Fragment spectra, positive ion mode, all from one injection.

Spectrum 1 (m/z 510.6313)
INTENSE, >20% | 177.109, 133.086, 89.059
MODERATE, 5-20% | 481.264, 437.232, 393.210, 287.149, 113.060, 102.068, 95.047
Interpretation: Small ions: 133.086 C6H13O3+, 89.059 C4H9O2+. Eluted at 4.1 min.

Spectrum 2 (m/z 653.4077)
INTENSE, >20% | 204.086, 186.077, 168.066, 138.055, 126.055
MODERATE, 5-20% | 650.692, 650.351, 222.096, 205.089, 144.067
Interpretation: Small ions: 168.066 C8H10NO3+, 126.055 C6H8NO2+. Eluted at 4.2 min.

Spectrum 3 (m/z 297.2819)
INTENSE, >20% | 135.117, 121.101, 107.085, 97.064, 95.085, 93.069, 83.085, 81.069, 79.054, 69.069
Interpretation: Ion C19H37O2+, likely [M+H]+ of C19H36O2; structure open. Likely class: Fatty Acyls. Eluted at 8.1 min.
Peaks: 135.117 = C10H15+ (loss of C9H22O2) | 121.101 = C9H13+ (loss of C10H24O2) | 107.085 = C8H11+ (loss of C11H26O2) | 97.064 = C6H9O+ | 95.085 = C7H11+ | 93.069 = C7H9+ | 83.085 = C6H11+ | 81.069 = C6H9+ | 79.054 = C6H7+ | 69.069 = C5H9+

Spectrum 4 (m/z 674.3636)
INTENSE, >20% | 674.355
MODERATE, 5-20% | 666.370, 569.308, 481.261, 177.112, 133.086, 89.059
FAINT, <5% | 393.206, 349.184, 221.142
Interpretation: Best ion formula, uncertain: C37H48N5O7+. The call may need more than this one scan. Eluted at 3.9 min.
Peaks: 674.355 = C37H48N5O7+ (precursor) | 481.261 = C35H33N2+ (loss of C2H15N3O7)

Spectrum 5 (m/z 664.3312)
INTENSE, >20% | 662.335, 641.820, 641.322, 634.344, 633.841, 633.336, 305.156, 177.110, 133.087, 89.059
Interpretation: Small ions: 89.059 C4H9O2+. Eluted at 3.9 min.

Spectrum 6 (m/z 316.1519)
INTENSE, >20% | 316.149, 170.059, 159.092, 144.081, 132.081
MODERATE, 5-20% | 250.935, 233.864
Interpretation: Small ions: 159.092 C10H11N2+, 144.081 C10H10N+, 132.081 C9H10N+. Ranked ion formulas (unconfirmed): C17H22N3OS+ (score 0.09, explains 76%). Eluted at 3.3 min.

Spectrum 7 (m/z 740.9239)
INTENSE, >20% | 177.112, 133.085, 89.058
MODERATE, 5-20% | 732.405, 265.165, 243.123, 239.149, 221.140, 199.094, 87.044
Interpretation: Small ions: 87.044 C4H7O2+. Eluted at 4.0 min.

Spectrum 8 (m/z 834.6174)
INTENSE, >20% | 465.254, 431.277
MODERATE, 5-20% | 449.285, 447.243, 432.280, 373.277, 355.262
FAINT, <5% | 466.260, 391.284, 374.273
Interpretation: Best ion formula, uncertain: C48H84NO10+. Eluted at 5.3 min.
Peaks: 447.243 = C21H37NO9+• | 431.277 = C26H39O5+ | 391.284 = C24H39O4+ | 373.277 = C27H35N+• | 355.262 = C24H35O2+

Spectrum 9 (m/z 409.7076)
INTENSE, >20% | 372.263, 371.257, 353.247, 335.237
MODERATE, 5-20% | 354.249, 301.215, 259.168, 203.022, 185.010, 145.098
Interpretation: No confident match or formula. Eluted at 5.1 min.

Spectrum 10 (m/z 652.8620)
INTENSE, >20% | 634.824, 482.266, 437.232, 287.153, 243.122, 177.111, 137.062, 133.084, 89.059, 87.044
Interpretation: Small ions: 89.059 C4H9O2+, 87.044 C4H7O2+. Eluted at 3.8 min.

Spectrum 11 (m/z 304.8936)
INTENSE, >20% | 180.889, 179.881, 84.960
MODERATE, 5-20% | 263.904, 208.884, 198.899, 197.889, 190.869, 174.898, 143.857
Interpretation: Reads as inorganic or metal-containing ion. Eluted at 12.4 min.

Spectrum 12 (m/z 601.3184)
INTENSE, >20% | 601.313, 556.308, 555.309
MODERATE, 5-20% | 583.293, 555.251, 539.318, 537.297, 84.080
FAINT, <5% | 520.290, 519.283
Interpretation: Precursor loses CH2O2 + H2O to 537.297. Small ions: 84.080 C5H10N+. Eluted at 3.0 min.

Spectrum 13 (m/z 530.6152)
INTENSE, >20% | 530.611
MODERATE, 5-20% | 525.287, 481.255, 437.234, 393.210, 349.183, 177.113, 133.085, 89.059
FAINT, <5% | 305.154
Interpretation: Small ions: 89.059 C4H9O2+. Eluted at 4.1 min.

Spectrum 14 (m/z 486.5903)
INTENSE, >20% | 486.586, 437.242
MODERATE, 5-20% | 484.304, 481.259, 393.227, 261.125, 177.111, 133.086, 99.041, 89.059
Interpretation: Small ions: 89.059 C4H9O2+. Eluted at 4.0 min.

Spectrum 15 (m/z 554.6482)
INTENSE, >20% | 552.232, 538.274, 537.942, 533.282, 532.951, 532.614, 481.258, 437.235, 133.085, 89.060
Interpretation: Small ions: 89.060 C4H9O2+. Eluted at 4.1 min.

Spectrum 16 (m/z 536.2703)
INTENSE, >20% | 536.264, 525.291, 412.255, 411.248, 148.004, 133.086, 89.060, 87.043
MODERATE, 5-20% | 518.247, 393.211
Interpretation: Ion C26H43NNaO7S+, likely [M+Na]+ of C26H43NO7S; structure open. Eluted at 4.1 min.
Peaks: 536.264 = C26H43NNaO7S+ (precursor) | 412.255 = C24H37NaO4+• | 411.248 = C24H36NaO4+ (loss of C2H7NO3S) | 148.004 = C2H7NNaO3S+ | 87.043 = C4H7O2+

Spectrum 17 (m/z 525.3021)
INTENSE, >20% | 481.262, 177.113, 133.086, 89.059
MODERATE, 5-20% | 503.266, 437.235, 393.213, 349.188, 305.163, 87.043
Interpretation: Small ions: 133.086 C6H13O3+, 89.059 C4H9O2+, 87.043 C4H7O2+. Eluted at 4.1 min.

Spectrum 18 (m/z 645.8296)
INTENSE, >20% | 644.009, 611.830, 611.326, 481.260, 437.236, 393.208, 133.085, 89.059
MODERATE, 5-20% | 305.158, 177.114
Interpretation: Small ions: 89.059 C4H9O2+. Eluted at 3.8 min.

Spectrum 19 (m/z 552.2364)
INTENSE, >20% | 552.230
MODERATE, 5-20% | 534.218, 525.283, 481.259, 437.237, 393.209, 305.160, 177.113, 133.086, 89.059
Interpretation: Precursor loses H2O to 534.218. Small ions: 133.086 C6H13O3+, 89.059 C4H9O2+. Eluted at 4.1 min.

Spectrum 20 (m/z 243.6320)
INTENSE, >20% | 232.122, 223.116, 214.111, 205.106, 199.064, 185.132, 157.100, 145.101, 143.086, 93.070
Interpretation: No confident match or formula. Eluted at 4.9 min.

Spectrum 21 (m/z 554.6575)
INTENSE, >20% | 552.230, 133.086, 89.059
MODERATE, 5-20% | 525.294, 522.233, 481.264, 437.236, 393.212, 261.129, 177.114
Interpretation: Small ions: 133.086 C6H13O3+, 89.059 C4H9O2+. Eluted at 4.1 min.

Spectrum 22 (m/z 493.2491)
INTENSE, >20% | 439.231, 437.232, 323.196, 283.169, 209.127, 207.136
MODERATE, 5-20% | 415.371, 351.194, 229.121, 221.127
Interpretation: Ranked ion formulas (unconfirmed): C27H33N4O5+ (score 0.17, explains 83%). Eluted at 3.2 min.

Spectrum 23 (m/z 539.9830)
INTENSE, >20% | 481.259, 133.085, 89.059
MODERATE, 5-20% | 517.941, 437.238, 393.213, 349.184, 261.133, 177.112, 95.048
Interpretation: Small ions: 133.085 C6H13O3+, 89.059 C4H9O2+. Eluted at 4.1 min.

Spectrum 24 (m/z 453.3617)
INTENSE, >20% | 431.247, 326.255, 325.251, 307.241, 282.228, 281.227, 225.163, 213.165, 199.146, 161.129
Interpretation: Unknown. Eluted at 5.4 min.

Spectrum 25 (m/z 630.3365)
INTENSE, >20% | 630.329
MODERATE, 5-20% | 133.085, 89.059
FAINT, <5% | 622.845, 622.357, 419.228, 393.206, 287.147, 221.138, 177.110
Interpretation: Small ions: 133.085 C6H13O3+, 89.059 C4H9O2+. Eluted at 3.9 min.

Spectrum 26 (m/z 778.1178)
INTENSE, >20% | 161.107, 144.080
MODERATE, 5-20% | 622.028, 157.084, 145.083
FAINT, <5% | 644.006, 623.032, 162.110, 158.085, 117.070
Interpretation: Small ions: 161.107 C10H13N2+, 144.080 C10H10N+. Eluted at 1.4 min.

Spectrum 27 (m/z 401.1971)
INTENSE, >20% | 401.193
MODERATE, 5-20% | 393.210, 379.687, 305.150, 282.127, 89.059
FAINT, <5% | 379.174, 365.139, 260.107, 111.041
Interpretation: Best ion formula, uncertain: C21H30NaO6+. Eluted at 3.6 min.

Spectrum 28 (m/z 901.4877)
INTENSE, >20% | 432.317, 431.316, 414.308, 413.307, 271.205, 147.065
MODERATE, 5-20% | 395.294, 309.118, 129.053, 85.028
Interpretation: Best ion formula, uncertain: C45H73O18+. A better scan would help confirm this. Eluted at 5.0 min.

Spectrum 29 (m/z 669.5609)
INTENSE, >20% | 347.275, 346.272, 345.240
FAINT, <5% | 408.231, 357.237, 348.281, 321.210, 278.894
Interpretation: Best ion formula, uncertain: C40H74N2NaO4+. Eluted at 7.2 min.

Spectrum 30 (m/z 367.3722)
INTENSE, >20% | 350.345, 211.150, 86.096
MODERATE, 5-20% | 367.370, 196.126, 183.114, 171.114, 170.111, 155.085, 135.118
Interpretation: A weak lead: FA 18:1 amide of cadaverine, C23H46N2O, [M+H]+. Eluted at 6.6 min.
Peaks: 367.370 = C23H47N2O+ (precursor) | 86.096 = C5H12N+

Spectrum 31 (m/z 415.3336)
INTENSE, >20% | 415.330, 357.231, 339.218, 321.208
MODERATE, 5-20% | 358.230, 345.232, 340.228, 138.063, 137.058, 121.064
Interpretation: Ion formula C24H44N2NaO2+; adduct and structure open. This ion alone may not settle the call. Some main peaks are unassigned, so the spectrum may be mixed. Eluted at 7.2 min.

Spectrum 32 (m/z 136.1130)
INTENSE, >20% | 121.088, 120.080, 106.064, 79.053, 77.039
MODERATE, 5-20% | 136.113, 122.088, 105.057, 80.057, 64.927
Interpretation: Ion formula C9H14N+; adduct and structure open. A better scan would help confirm this. Eluted at 12.1 min.
Peaks: 121.088 = C8H11N+• | 120.080 = C8H10N+ (loss of CH4) | 106.064 = C7H8N+ (loss of C2H6) | 79.053 = C6H7+ (loss of C3H7N) | 77.039 = C6H5+ (loss of C3H9N)

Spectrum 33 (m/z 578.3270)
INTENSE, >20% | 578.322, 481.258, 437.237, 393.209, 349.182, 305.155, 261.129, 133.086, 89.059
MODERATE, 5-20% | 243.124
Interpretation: Small ions: 133.086 C6H13O3+, 89.059 C4H9O2+. Eluted at 3.8 min.

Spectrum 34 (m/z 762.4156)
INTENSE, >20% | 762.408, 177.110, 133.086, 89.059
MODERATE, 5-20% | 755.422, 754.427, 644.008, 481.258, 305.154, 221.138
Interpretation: Small ions: 133.086 C6H13O3+, 89.059 C4H9O2+. Eluted at 4.0 min.

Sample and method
Source: Homo sapiens
Acquired on: maXis
Preparation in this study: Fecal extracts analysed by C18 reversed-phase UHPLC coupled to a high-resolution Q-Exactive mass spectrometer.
Clinical group: ulcerative colitis
Material: feces
Title: IBD Severity Part 2 Human Samples
Repository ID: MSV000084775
